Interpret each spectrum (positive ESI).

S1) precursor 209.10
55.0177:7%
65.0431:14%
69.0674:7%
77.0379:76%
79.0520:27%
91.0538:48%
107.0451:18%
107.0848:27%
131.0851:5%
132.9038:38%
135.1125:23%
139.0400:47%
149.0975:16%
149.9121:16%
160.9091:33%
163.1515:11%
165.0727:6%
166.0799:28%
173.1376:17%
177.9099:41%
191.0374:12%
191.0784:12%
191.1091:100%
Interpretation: Likely inorganic or metal-containing ion. This scan alone may not settle the call. (p = 0.78). Eluted at 805 s.

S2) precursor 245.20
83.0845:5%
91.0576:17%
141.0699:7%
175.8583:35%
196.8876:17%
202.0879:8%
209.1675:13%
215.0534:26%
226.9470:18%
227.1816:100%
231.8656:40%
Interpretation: Likely inorganic or metal-containing ion. This scan alone may not settle the call. (p = 0.78). Eluted at 805 s.

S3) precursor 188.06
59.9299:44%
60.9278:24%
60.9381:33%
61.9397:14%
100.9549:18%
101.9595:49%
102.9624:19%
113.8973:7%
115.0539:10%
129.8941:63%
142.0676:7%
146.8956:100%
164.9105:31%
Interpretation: Likely inorganic or metal-containing ion. (p = 0.80). Eluted at 806 s.

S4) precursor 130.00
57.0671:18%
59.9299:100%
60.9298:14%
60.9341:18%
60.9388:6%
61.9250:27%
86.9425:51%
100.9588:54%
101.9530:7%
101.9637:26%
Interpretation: Likely inorganic or metal-containing ion. (p = 0.80). Eluted at 805 s.

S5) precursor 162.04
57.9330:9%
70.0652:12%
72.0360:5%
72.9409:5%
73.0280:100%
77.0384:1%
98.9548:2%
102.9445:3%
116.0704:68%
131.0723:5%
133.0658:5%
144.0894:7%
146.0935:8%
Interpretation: Unassigned. Eluted at 806 s.

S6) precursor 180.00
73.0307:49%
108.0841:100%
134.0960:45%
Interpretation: Likely inorganic or metal-containing ion. This scan alone may not settle the call. (p = 0.78). Eluted at 805 s.

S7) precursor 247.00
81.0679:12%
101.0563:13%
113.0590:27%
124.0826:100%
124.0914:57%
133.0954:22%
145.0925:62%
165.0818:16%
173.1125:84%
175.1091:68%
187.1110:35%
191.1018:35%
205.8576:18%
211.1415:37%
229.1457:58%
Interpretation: Likely inorganic or metal-containing ion. This scan alone may not settle the call. (p = 0.78). Eluted at 805 s.

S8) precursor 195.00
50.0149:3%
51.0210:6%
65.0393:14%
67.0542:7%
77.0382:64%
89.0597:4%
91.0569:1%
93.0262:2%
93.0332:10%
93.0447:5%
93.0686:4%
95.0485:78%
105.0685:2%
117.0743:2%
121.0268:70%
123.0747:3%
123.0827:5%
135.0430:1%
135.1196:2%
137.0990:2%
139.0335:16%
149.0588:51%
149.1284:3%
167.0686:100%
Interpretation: No annotation. Eluted at 805 s.

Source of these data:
Organism: Mus musculus
Instrument: ABI Sciex 5600 TripleTOF
This injection: material: serum; treatment: untreated control; genotype: wild type; chromatography: Reversed phase; ACQUITY UPLC BEH C18 (100 x 2.1mm,1.7um)
Title: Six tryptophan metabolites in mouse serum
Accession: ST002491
